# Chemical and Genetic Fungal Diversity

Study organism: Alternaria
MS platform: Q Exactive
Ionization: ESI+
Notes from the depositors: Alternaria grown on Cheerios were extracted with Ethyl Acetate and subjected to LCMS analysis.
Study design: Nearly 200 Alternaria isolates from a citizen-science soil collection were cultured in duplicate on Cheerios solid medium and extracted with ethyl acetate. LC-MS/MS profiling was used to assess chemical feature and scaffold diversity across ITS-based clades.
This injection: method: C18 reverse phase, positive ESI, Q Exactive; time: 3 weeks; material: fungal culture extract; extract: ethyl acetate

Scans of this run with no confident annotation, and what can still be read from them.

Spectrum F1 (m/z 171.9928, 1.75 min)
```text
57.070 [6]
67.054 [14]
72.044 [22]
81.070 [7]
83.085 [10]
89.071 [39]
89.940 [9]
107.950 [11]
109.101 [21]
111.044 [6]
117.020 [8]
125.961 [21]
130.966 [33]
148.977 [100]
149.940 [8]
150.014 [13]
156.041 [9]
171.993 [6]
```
Reads as inorganic or metal-containing ion. Confidence 0.80.

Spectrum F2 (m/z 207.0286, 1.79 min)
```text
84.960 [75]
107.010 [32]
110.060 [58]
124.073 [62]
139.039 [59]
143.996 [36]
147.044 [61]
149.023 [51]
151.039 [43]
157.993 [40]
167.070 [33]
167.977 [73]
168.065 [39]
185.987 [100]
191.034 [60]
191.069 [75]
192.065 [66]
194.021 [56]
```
No formula scored well. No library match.

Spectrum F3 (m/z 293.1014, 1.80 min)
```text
111.044 [7] = C6H7O2+ loss of C9H10O4
121.028 [51] = C7H5O2+ loss of C8H12O4
139.039 [14] = C7H7O3+ loss of C8H10O3
157.050 [5] = C7H9O4+ loss of C8H8O2
201.091 [7] = C13H13O2+ loss of C2H4O4
213.090 [6] = C14H13O2+ loss of CH4O4
225.034 [6]
229.086 [27] = C14H13O3+ loss of CH2O2 + H2O
239.069 [6] = C15H11O3+ loss of 3 H2O
243.044 [8]
253.000 [5]
257.080 [100] = C15H13O4+ loss of 2 H2O
258.084 [8]
270.042 [11]
271.040 [5]
275.091 [35] = C15H15O5+ loss of H2O
288.052 [11]
293.100 [11] = precursor
```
Likely Altenuene, COc1cc(O)c2c(c1)C1=CC(O)C(O)CC1(C)OC2=O (C15H16O6, [M+H]+). Confidence 0.87.
Ranked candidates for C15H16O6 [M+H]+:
  Altenuene, COc1cc(O)c2c(c1)C1=CC(O)C(O)CC1(C)OC2=O: 0.87
  other: 0.13

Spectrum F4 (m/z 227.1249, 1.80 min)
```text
127.039 [3]
139.039 [6]
151.072 [43] = C7H12NaO2+ loss of C3H8O2
163.940 [7]
165.088 [52] = C8H14NaO2+ loss of C2H6O2
167.070 [3]
180.101 [3]
181.951 [6]
186.956 [3]
191.033 [3]
195.099 [14] = C9H16NaO3+ loss of CH4O
199.019 [3]
203.059 [3]
209.044 [100]
209.080 [5]
209.115 [3]
210.047 [7]
227.126 [3] = precursor
```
Tentative composition C10H20NaO4+. Confidence 0.57.

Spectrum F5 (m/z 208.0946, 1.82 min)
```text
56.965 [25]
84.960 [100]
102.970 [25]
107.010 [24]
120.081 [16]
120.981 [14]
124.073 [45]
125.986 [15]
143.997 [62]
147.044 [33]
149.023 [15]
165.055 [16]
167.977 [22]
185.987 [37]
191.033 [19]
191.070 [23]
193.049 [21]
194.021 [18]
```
Tentative composition C9H15NNaO3+. This ion alone may not settle the call. Some main peaks are unassigned, so the spectrum may be mixed.

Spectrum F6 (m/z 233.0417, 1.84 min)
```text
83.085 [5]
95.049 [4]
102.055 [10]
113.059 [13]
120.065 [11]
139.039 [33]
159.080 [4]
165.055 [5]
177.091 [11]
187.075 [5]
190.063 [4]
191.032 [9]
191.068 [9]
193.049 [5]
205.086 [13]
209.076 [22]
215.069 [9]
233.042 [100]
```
Composition C10H10NaO5+; not identified further. This ion alone may not settle the call.

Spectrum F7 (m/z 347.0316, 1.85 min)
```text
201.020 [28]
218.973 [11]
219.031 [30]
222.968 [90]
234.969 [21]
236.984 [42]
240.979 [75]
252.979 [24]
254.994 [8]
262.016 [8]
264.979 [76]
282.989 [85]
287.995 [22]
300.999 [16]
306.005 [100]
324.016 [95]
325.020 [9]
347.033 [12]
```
Likely iron adduct ion: FeC14H15N2O5+. Confidence 0.90.

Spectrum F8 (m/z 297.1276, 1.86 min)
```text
69.070 [13] = C5H9+
71.085 [17] = C5H11+
81.070 [26]
95.085 [16]
99.080 [17]
109.101 [11]
135.117 [13]
137.023 [15]
173.054 [66]
205.080 [97] = C6H10N6NaO+ loss of C3H8O3
235.091 [32] = C7H12N6NaO2+ loss of C2H6O2
237.107 [100] = C7H14N6NaO2+ loss of C2H4O2
246.043 [13]
249.107 [80] = C8H14N6NaO2+ loss of CH4O2
256.263 [17]
267.117 [17] = C8H16N6NaO3+ loss of CH2O
279.232 [25]
297.130 [14] = precursor
```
Tentative composition C9H18N6NaO4+. Confidence 0.55.
Ranked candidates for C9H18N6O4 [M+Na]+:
  COCNc1nc(NCOC)nc(N(CO)CO)n1: 0.08
  COCN(COC)c1nc(N)nc(N(CO)CO)n1: 0.07
  COCN(CO)c1nc(N)nc(N(CO)COC)n1 (in silico): 0.07
  other: 0.78

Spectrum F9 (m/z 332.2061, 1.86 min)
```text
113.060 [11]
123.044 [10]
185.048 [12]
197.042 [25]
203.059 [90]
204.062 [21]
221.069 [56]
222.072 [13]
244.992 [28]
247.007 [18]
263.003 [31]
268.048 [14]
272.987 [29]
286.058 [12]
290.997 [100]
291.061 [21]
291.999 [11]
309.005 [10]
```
Tentative composition C16H30NO6+. This scan alone may not settle the call. Some main peaks are unassigned, so the spectrum may be mixed.

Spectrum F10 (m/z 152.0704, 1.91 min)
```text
67.054 [11] = C5H7+ loss of C3H3NO2
79.054 [19] = C6H7+ loss of C2H3NO2
83.049 [12] = C5H7O+ loss of C3H3NO
88.023 [18]
93.070 [13] = C7H9+ loss of CHNO2
95.049 [9] = C6H7O+ loss of C2H3NO
97.028 [9] = C5H5O2+ loss of C3H5N
105.070 [9]
107.049 [12] = C7H7O+ loss of CH3NO
107.085 [18]
110.060 [100] = C6H8NO+ loss of C2H2O
111.044 [27] = C6H7O2+ loss of C2H3N
111.080 [13]
111.968 [14]
123.044 [14] = C7H7O2+ loss of CH3N
125.060 [12] = C7H9O2+ loss of HCN
135.080 [13]
152.070 [29] = precursor
```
Likely formula C8H9NO2 ([M+H]+, ion C8H10NO2+). Confidence 0.81.
Ranked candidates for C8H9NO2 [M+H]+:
  Acetaminophen, CC(=O)Nc1ccc(O)cc1: 0.07
  2-Acetamidophenol, CC(=O)Nc1ccccc1O: 0.07
  3-Acetamidophenol, CC(=O)Nc1cccc(O)c1: 0.06
  other: 0.80

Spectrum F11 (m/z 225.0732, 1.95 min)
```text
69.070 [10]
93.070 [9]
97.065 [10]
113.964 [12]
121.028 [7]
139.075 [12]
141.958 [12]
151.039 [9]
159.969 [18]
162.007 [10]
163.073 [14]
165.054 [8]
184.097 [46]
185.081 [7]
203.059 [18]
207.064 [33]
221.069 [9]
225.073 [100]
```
By mass alone: 139.075 C8H11O2+, 97.065 C6H9O+, 93.070 C7H9+, 69.070 C5H9+. No formula scored well. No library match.

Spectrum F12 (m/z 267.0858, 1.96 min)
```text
55.018 [12] = C3H3O+
81.070 [12] = C6H9+ loss of C7H6O6
95.085 [14] = C7H11+ loss of C6H4O6
123.044 [18] = C7H7O2+ loss of C6H8O4
165.054 [46] = C9H9O3+ loss of C4H6O3
177.054 [12] = C10H9O3+ loss of C3H6O3
189.055 [26] = C11H9O3+ loss of C2H6O3
193.049 [51] = C10H9O4+ loss of C3H6O2
203.057 [100]
205.080 [11]
213.054 [11] = C13H9O3+ loss of 3 H2O
221.068 [65]
225.073 [20]
226.074 [14]
231.065 [54] = C13H11O4+ loss of 2 H2O
244.886 [19]
249.075 [64] = C13H13O5+ loss of H2O
267.086 [52] = precursor
```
Tentative composition C13H15O6+. Confidence 0.77.

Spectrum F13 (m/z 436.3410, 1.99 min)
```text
57.070 [11] = C4H9+
71.064 [3]
71.086 [17] = C5H11+
89.060 [3]
149.023 [100] = C8H5O3+
150.027 [2]
167.034 [20] = C8H7O4+
203.059 [10]
221.068 [2]
241.037 [3]
279.159 [3]
285.027 [3]
352.072 [3]
393.110 [9]
395.000 [3]
```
Likely formula C26H42O4 ([M+NH4]+, ion C26H46NO4+). Class: Benzene and substituted derivatives. Confidence 0.89.
Ranked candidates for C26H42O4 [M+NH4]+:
  Dinonyl phthalate, CCCCCCCCCOC(=O)c1ccccc1C(=O)OCCCCCCCCC: 0.11
  Octyl decyl phthalate, CCCCCCCCCCOC(=O)c1ccccc1C(=O)OCCCCCCCC: 0.05
  1-O-heptyl 2-O-undecyl benzene-1,2-dicarboxylate, CCCCCCCCCCCOC(=O)c1ccccc1C(=O)OCCCCCCC: 0.04
  bis(2-ethylheptyl) benzene-1,2-dicarboxylate, CCCCCC(CC)COC(=O)c1ccccc1C(=O)OCC(CC)CCCCC: 0.03
  other: 0.77

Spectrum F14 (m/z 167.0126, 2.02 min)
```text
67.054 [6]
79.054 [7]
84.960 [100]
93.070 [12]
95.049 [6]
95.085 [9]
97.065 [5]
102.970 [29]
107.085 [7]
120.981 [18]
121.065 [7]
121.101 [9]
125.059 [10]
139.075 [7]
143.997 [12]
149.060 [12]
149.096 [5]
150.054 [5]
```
Likely calcium adduct ion: CaC5H7N2O2+. This scan alone may not settle the call. Confidence 0.87.

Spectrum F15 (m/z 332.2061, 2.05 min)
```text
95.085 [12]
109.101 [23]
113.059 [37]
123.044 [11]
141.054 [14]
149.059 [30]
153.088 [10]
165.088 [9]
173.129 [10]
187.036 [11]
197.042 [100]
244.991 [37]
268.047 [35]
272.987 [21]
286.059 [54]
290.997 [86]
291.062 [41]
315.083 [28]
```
Tentative composition C16H30NO6+. This scan alone may not settle the call. Some main peaks are unassigned, so the spectrum may be mixed.

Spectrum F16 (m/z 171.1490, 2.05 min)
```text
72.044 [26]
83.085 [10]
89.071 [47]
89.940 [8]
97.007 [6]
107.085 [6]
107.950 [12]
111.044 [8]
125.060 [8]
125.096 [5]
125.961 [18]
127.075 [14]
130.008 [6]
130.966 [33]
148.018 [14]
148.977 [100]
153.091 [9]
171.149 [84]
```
Tentative composition C9H19N2O+.

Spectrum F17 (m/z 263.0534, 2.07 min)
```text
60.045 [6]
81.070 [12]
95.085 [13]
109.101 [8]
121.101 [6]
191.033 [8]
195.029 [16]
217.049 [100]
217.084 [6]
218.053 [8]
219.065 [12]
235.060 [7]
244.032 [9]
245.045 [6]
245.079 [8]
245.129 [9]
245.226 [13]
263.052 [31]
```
Losses from the precursor: CO2 to 219.065. By mass alone: 95.085 C7H11+, 81.070 C6H9+, 60.045 C2H6NO+. No formula scored well. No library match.

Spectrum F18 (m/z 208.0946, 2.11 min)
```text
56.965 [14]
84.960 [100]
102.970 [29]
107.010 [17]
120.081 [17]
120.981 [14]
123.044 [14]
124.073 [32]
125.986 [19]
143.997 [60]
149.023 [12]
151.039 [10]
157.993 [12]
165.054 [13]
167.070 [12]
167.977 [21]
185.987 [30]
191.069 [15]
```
Tentative composition C9H15NNaO3+. This ion alone may not settle the call.

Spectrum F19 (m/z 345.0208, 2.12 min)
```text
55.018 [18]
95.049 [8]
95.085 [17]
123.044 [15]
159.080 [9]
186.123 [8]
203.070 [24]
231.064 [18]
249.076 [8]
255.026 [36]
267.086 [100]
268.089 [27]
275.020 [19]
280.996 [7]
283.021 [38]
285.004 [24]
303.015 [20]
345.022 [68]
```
Tentative composition C14H10NaO9+.

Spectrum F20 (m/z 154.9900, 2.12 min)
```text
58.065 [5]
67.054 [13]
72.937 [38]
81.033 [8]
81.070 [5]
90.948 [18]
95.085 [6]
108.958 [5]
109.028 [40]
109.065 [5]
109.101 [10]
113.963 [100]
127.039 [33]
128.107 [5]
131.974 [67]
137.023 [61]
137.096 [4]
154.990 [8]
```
Likely iron adduct ion: FeC4H7N2O+. Confidence 0.93.

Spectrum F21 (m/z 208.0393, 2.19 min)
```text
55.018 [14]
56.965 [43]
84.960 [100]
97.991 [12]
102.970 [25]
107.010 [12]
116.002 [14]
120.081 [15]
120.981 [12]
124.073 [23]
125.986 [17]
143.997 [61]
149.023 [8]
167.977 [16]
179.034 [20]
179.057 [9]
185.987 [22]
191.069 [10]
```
Reads as inorganic or metal-containing ion. This scan alone may not settle the call. Confidence 0.78.

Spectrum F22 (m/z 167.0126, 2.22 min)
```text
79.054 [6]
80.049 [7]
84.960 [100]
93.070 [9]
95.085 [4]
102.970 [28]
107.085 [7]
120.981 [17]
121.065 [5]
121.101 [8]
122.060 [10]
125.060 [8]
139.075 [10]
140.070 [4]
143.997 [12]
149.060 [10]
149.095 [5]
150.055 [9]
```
Reads as inorganic or metal-containing ion. Confidence 0.80.

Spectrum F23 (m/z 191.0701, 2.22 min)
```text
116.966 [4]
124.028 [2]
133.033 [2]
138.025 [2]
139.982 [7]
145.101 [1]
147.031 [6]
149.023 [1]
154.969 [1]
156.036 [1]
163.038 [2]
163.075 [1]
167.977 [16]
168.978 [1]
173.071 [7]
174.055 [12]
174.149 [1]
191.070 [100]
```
Likely calcium adduct ion: CaC5H15N2O3+. Confidence 0.59.

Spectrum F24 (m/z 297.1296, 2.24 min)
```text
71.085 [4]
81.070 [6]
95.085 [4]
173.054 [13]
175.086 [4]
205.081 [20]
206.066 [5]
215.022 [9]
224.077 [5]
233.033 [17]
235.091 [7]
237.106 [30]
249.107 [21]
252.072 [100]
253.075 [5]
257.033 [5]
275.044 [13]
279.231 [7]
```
Losses from the precursor: C2H7N to 252.072. By mass alone: 81.070 C6H9+. No formula scored well. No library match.

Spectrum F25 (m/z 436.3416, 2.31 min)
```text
57.070 [9] = C4H9+
71.085 [24] = C5H11+
95.961 [2]
97.857 [2]
113.133 [2]
149.023 [100] = C8H5O3+
150.026 [4]
167.034 [28] = C8H7O4+
196.922 [2]
394.300 [2]
```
Likely formula C26H42O4 ([M+NH4]+, ion C26H46NO4+). Confidence 0.93.
Ranked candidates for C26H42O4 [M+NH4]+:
  Dinonyl phthalate, CCCCCCCCCOC(=O)c1ccccc1C(=O)OCCCCCCCCC: 0.11
  Octyl decyl phthalate, CCCCCCCCCCOC(=O)c1ccccc1C(=O)OCCCCCCCC: 0.05
  1-O-heptyl 2-O-undecyl benzene-1,2-dicarboxylate, CCCCCCCCCCCOC(=O)c1ccccc1C(=O)OCCCCCCC: 0.04
  bis(2-ethylheptyl) benzene-1,2-dicarboxylate, CCCCCC(CC)COC(=O)c1ccccc1C(=O)OCC(CC)CCCCC: 0.03
  other: 0.77
